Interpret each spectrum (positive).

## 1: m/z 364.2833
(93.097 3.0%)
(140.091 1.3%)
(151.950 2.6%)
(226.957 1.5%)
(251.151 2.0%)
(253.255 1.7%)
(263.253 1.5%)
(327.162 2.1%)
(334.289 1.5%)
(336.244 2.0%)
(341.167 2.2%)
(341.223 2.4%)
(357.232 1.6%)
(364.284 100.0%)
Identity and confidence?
The ion is C20H39NNaO3+. Another ion of the same compound would help confirm this. RT = 6.2 min

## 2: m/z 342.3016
(82.067 2.9%)
(95.085 3.1%)
(121.100 2.2%)
(247.237 3.1%)
(252.270 9.2%) (C17H34N+ (loss of C3H6O3))
(253.273 3.4%)
(264.269 100.0%) (C18H34N+ (loss of C2H6O3))
(265.270 16.3%)
(282.278 8.9%)
(294.277 8.0%)
(306.279 21.3%) (C20H36NO+ (loss of 2 H2O))
(307.283 4.2%)
(324.289 19.2%)
(325.290 6.3%)
What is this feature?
Likely the lipid Cer 20:1;O2 (C20H39NO3, [M+H]+). Confidence 0.78. RT = 6.2 min

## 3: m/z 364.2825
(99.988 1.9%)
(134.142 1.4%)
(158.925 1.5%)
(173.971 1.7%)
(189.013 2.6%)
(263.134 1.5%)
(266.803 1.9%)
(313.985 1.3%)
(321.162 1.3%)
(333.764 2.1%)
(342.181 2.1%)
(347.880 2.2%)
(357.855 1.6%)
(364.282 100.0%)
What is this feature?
The ion is C20H39NNaO3+. Another ion of the same compound would help confirm this. RT = 6.2 min

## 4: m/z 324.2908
(95.088 5.2%)
(97.100 3.6%)
(247.244 3.3%)
(252.273 10.3%)
(264.207 3.9%)
(264.269 100.0%) (C18H34N+ (loss of C2H4O2))
(265.274 14.6%)
(267.268 3.1%)
(282.280 7.0%) (C18H36NO+ (loss of C2H2O))
(294.285 8.7%)
(306.206 3.9%)
(306.277 19.6%)
(307.283 10.6%)
(324.290 19.0%) (C20H38NO2+ precursor)
What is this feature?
The ion is C20H38NO2+. A better scan would help confirm this. Confidence 0.96. RT = 6.3 min

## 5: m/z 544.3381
(104.107 25.8%) (C5H14NO+)
(146.980 15.9%)
(175.139 4.9%)
(184.075 8.5%)
(257.000 5.3%)
(339.245 5.1%)
(392.791 4.9%)
(399.204 4.7%)
(485.264 45.2%) (C23H43NaO7P+ (loss of C3H9N))
(486.263 14.3%)
(487.274 11.6%)
(541.329 13.1%)
(542.505 4.7%)
(544.337 100.0%) (C26H52NNaO7P+ precursor)
What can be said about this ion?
Best ion formula, uncertain: C26H52NNaO7P+. Likely class: Glycerophospholipids. Confidence 0.90. RT = 6.3 min

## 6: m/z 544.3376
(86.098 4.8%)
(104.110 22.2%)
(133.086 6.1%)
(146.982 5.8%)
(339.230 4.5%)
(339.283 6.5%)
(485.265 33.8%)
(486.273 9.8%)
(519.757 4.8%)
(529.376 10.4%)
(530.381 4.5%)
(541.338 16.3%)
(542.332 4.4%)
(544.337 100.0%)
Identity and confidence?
Likely the lipid LPC 18:1 (C26H52NO7P, [M+Na]+). RT = 6.3 min

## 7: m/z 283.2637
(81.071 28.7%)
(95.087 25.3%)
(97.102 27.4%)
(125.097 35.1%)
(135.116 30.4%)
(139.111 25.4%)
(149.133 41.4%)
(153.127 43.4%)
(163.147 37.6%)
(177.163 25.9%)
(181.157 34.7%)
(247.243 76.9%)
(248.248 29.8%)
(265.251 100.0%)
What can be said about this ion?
The ion is C18H35O2+. A better scan would help confirm this. RT = 6.3 min

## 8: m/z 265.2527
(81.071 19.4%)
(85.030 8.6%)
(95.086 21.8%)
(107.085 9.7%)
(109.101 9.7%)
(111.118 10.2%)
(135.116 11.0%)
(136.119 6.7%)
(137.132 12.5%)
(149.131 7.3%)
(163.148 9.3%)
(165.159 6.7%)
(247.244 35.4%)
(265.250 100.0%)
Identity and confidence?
Small ions: 163.148 C12H19+, 109.101 C8H13+, 95.086 C7H11+, 81.071 C6H9+. RT = 6.3 min

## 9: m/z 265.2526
(81.070 6.4%) (C6H9+ (loss of C12H24O))
(83.086 12.5%) (C6H11+ (loss of C12H22O))
(93.070 6.1%) (C7H9+ (loss of C11H24O))
(95.086 11.6%) (C7H11+ (loss of C11H22O))
(97.066 4.9%)
(97.101 11.4%) (C7H13+ (loss of C11H20O))
(109.100 4.2%)
(121.101 15.2%) (C9H13+ (loss of C9H20O))
(123.117 5.2%) (C9H15+ (loss of C9H18O))
(135.116 8.1%)
(149.133 5.8%) (C11H17+ (loss of C7H16O))
(247.242 31.1%) (C18H31+ (loss of H2O))
(248.243 7.6%)
(265.253 100.0%) (C18H33O+ precursor)
Identity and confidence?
The ion is C18H33O+. Likely class: Fatty Acyls. Confidence 1.00. RT = 6.3 min

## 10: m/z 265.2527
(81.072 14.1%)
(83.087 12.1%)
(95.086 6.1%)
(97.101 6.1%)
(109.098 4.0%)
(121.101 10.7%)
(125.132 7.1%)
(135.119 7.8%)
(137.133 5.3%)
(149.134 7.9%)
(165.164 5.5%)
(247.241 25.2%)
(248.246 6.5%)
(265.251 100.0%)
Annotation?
Small ions: 165.164 C12H21+, 121.101 C9H13+, 97.101 C7H13+, 95.086 C7H11+. RT = 6.3 min

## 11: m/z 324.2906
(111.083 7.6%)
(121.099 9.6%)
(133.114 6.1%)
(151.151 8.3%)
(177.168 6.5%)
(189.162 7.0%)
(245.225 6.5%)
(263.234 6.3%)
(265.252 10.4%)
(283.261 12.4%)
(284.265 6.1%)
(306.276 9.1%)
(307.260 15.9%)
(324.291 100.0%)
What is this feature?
Best ion formula, uncertain: C20H38NO2+. A better scan would help confirm this. RT = 6.4 min

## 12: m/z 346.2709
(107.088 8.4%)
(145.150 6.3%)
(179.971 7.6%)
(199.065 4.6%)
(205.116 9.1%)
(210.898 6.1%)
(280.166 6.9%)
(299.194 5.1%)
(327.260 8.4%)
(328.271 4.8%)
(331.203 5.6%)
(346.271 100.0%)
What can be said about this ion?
The ion is C20H37NNaO2+. Another ion of the same compound would help confirm this. RT = 6.4 min

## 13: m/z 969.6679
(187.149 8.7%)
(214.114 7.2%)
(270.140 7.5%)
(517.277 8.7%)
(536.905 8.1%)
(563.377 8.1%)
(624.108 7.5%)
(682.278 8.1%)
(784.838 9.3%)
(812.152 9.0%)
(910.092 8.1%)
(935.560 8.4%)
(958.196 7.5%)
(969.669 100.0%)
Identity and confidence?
The ion is C48H98NaO17+. Another ion of the same compound would help confirm this. RT = 6.4 min

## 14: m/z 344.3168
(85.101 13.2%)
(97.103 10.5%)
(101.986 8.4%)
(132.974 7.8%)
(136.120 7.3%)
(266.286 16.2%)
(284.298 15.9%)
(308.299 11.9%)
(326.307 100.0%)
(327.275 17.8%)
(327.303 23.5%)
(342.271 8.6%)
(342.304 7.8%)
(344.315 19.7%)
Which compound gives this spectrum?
Best ion formula, uncertain: C20H42NO3+. RT = 6.4 min

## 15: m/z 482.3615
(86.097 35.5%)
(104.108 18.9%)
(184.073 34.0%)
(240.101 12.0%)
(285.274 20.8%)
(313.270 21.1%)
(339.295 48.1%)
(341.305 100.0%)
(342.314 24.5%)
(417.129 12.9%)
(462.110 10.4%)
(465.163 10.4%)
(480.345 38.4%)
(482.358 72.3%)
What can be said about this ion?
Small ions: 86.097 C5H12N+. RT = 6.4 min

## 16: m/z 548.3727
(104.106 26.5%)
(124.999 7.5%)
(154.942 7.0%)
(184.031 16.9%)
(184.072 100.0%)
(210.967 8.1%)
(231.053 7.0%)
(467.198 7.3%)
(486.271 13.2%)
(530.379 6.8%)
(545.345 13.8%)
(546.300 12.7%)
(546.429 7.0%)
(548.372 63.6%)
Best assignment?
The ion is C28H55NO7P+. A better scan would help confirm this. RT = 6.5 min

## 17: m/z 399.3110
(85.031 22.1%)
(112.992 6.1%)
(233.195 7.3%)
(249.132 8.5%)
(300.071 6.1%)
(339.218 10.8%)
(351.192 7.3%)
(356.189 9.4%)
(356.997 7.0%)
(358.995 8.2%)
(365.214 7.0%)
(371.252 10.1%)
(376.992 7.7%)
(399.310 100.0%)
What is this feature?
No annotation. RT = 6.5 min

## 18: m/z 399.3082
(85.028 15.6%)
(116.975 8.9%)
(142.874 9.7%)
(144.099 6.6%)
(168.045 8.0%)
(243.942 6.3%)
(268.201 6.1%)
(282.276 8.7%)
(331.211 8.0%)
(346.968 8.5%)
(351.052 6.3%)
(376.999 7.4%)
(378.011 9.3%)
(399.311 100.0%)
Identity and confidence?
The ion is C21H44NaO5+. Another ion of the same compound would help confirm this. RT = 6.6 min

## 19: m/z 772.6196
(86.096 3.0%)
(125.001 6.8%)
(146.982 3.0%)
(148.941 2.6%)
(184.075 100.0%) (C5H15NO4P+)
(185.073 2.8%)
(210.123 2.1%)
(593.286 2.6%)
(768.576 4.7%)
(769.596 2.9%)
(770.586 2.2%)
(772.617 31.6%) (C44H87NO7P+ precursor)
Annotation?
A weak lead: PC O-36:2, C44H86NO7P, [M+H]+. A better scan would help confirm this. Confidence 0.64. RT = 6.6 min

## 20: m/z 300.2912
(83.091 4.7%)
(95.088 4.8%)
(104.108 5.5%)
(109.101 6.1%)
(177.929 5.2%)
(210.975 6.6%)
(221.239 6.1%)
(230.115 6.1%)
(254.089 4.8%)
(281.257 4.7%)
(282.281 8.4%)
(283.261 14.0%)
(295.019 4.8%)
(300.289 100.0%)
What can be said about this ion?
Losses from the precursor: H2O to 282.281. RT = 6.6 min

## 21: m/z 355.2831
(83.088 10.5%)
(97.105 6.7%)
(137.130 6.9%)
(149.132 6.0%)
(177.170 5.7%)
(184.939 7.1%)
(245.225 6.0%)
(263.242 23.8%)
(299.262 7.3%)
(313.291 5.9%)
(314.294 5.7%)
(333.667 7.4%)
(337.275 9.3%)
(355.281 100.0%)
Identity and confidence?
Unassigned. RT = 6.6 min

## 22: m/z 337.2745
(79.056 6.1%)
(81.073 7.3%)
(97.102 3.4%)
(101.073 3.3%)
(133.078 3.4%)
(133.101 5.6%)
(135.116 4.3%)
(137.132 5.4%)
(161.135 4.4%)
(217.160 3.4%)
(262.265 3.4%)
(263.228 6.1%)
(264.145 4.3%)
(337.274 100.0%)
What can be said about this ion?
The ion is C21H37O3+. A better scan would help confirm this. RT = 6.6 min

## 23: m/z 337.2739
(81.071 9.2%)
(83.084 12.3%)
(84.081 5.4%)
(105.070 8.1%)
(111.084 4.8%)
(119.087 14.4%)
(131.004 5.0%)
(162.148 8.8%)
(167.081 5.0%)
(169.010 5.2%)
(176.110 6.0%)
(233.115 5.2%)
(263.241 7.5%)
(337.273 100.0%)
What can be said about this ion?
Small ions: 105.070 C8H9+, 84.081 C5H10N+. Commonly read as 84.081 (lysine or pipecolate immonium), though other structures fit. RT = 6.7 min

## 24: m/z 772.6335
(86.096 2.2%)
(184.074 100.0%) (C5H15NO4P+)
(185.080 5.7%)
(185.979 2.2%)
(769.600 2.2%)
(770.588 2.9%)
(772.624 26.9%)
What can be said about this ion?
A weak lead: SM 38:3;O2, C43H83N2O6P, [M+NH4]+. A better scan would help confirm this. Confidence 0.66. RT = 6.7 min

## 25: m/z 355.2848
(81.071 21.5%) (C6H9+)
(93.070 16.7%) (C7H9+)
(95.088 14.6%)
(97.103 17.5%)
(109.101 22.6%) (C8H13+)
(121.103 13.4%)
(135.117 12.5%) (C10H15+)
(137.133 12.9%) (C10H17+)
(165.162 29.9%)
(245.225 52.7%)
(263.237 100.0%) (C18H31O+ (loss of C3H8O3))
(264.237 17.2%)
(337.276 46.4%)
(355.282 49.8%) (C21H39O4+ precursor)
Which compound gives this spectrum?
A weak lead: MG 18:2, C21H38O4, [M+H]+. A better scan would help confirm this. Confidence 0.53. RT = 6.7 min

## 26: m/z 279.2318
(81.070 17.9%) (C6H9+ (loss of C12H22O2))
(83.084 8.1%)
(95.088 23.7%)
(109.102 51.8%) (C8H13+ (loss of C10H18O2))
(121.100 7.2%)
(123.118 56.9%) (C9H15+ (loss of C9H16O2))
(137.132 16.4%) (C10H17+ (loss of C8H14O2))
(147.118 7.5%) (C11H15+ (loss of C7H16O2))
(149.131 10.7%)
(157.133 7.2%)
(161.132 6.8%)
(223.170 7.0%) (C14H23O2+ (loss of C4H8))
(261.225 8.1%)
(279.233 100.0%) (C18H31O2+ precursor)
Annotation?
The ion is C18H31O2+. A better scan would help confirm this. Confidence 0.97. RT = 6.8 min

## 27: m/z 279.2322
(81.071 28.1%) (C6H9+ (loss of C12H22O2))
(82.075 5.3%)
(95.085 32.6%) (C7H11+ (loss of C11H20O2))
(109.101 17.5%) (C8H13+ (loss of C10H18O2))
(121.104 4.4%)
(123.118 37.9%) (C9H15+ (loss of C9H16O2))
(137.134 11.9%) (C10H17+ (loss of C8H14O2))
(147.117 4.4%) (C11H15+ (loss of C7H16O2))
(149.136 3.9%)
(181.121 4.5%)
(195.138 4.7%) (C12H19O2+ (loss of C6H12))
(209.152 8.0%)
(261.231 6.7%)
(279.232 100.0%) (C18H31O2+ precursor)
Which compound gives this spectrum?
The ion is C18H31O2+. A better scan would help confirm this. Confidence 0.98. RT = 6.8 min

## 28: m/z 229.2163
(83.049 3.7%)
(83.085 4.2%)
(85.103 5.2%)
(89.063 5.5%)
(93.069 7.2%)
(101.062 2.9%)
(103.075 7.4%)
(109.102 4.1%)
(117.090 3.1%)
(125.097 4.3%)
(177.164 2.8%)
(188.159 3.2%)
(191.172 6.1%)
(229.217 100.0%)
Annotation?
The ion is C14H29O2+. RT = 6.8 min

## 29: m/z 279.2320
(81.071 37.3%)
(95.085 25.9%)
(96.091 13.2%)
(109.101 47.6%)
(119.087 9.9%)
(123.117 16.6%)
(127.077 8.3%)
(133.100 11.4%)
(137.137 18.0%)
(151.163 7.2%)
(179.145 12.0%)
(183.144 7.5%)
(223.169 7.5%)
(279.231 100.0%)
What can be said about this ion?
The ion is C18H31O2+. RT = 6.8 min

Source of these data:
Organism or sample type: Homo sapiens
Mass spectrometer: impact
Time: day 12
Extract: ethanol-water (9:1)
Material: feces
Method: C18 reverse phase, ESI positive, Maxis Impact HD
Clinical group: healthy
Study: Malawi Legume Study
